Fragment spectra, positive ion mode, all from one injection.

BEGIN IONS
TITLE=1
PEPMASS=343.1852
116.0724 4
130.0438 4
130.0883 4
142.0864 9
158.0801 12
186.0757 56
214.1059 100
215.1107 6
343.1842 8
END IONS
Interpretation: Candidate ion formulas, none certain: C16H27N2O6+, score 0.62. Top candidate: [M+H]+ of C16H26N2O6. Assuming C16H27N2O6+: assigned ions: 214.1059 C10H16NO4+, 186.0757 C8H12NO4+, 158.0801 C7H12NO3+, 142.0864 C7H12NO2+. RT = 1.5 min

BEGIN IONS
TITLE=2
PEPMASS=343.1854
116.0711 5
140.0695 8 C7H10NO2+
142.0819 5
158.0795 13 C7H12NO3+
186.0749 47 C8H12NO4+
196.0941 5
214.1063 100 C10H16NO4+
215.1104 8
343.1830 10 precursor
END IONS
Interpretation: Tentative composition C16H27N2O6+. This ion alone may not settle the call. RT = 1.6 min

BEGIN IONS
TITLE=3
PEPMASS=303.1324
182.0816 5
195.0910 100 C13H11N2+
196.0942 11
207.0920 10
221.1060 5 C15H13N2+ (loss of CH6O4)
224.0935 6
285.1224 31 C16H17N2O3+ (loss of H2O)
286.1242 6
END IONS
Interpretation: Tentatively Aspergillspin B, OCC(O)C(O)CC(O)c1nccc2c1[nH]c1ccccc12 (C16H18N2O4, [M+H]+). Likely class: Harmala alkaloids. RT = 2.3 min.
Candidates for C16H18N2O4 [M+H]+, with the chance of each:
Aspergillspin B, OCC(O)C(O)CC(O)c1nccc2c1[nH]c1ccccc12 63%
none of these 37%

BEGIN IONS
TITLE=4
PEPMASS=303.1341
195.0909 100 C13H11N2+
196.0887 13
207.0911 14 C14H11N2+ (loss of C2H8O4)
208.1053 9
225.0972 8
285.1224 24 C16H17N2O3+ (loss of H2O)
286.1248 6
303.1307 5 precursor
END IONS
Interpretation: Tentatively Aspergillspin B, OCC(O)C(O)CC(O)c1nccc2c1[nH]c1ccccc12 (C16H18N2O4, [M+H]+). Likely class: Harmala alkaloids. RT = 2.3 min.
Candidates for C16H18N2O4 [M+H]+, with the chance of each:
Aspergillspin B, OCC(O)C(O)CC(O)c1nccc2c1[nH]c1ccccc12 62%
none of these 38%

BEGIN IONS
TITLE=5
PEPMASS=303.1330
182.0795 7 C9H12NO3+
195.0902 100 C13H11N2+
196.0936 15
206.0881 5
207.0914 13 C14H11N2+ (loss of C2H8O4)
208.0993 12 C14H12N2+•
224.0907 6 C11H14NO4+ (loss of C5H5N)
285.1258 37
286.1283 8
303.1335 5 precursor
END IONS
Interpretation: Tentatively Aspergillspin B, OCC(O)C(O)CC(O)c1nccc2c1[nH]c1ccccc12 (C16H18N2O4, [M+H]+). Likely class: Harmala alkaloids. RT = 2.4 min.
Candidates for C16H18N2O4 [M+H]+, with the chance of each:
Aspergillspin B, OCC(O)C(O)CC(O)c1nccc2c1[nH]c1ccccc12 63%
none of these 37%

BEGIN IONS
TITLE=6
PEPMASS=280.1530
109.0279 6 C6H5O2+
115.0364 6
127.0384 5 C6H7O3+
145.0268 34 C9H5O2+
147.0425 5 C9H7O2+ coumaroyl acylium
148.0447 5
149.0576 5
177.0544 46 C10H9O3+ feruloyl acylium
178.0552 7
183.0647 11 C9H11O4+ (loss of C6H11N)
206.0547 6
221.0801 100 C12H13O4+ (piece *CCOC(=O)C=Cc1ccc(O)c(OC)c1)
222.0836 7
243.0835 6
END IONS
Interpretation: [M]+ of C15H22NO4, probably Feruloylcholine, COc1cc(C=CC(=O)OCC[N+](C)(C)C)ccc1O. Likely class: Cinnamic acids and derivatives. RT = 2.8 min.
Candidates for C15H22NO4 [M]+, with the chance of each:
Feruloylcholine, COc1cc(C=CC(=O)OCC[N+](C)(C)C)ccc1O 75%
COc1ccc(C=CC(=O)OCC[N+](C)(C)C)cc1O 5%
none of these 20%

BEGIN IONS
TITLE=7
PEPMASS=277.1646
109.0285 9 C6H5O2+
119.0497 15
120.0520 5
124.0857 7 C6H10N3+
137.0216 6
145.0265 24
147.0426 100 C9H7O2+
148.0482 8
155.0696 6
177.0533 38 C8H7N3O2+•
206.0577 8
218.1159 6 C13H16NO2+ (loss of CH5N3)
221.0798 76
243.0837 11
END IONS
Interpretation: Tentatively Coumaroyl agmatine, NC(N)=NCCCCNC(=O)C=Cc1ccc(O)cc1 (C14H20N4O2, [M+H]+). Likely class: Cinnamic acids and derivatives. RT = 2.9 min.
Candidates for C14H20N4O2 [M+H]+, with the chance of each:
Coumaroyl agmatine, NC(N)=NCCCCNC(=O)C=Cc1ccc(O)cc1 65%
none of these 35%

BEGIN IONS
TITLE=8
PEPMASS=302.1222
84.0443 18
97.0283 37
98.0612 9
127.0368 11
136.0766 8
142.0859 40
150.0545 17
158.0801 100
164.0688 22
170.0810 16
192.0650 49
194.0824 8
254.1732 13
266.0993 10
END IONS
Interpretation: Losses from the precursor: 2 H2O to 266.0993, C5H8O4 to 170.0810. Low-mass fragments fit 170.0810 C8H12NO3+, 142.0859 C7H12NO2+, 97.0283 C5H5O2+, 84.0443 C4H6NO+. RT = 3.3 min

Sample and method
Source given for the study: food metagenome
Mass spectrometer: maXis
Material: food
Method: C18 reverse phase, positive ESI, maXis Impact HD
Extract: ethanol-water
Title: GFOP - Food - Plate1-26;28
Keywords: Food, Global FoodOmics, GFOP, Beverage
Repository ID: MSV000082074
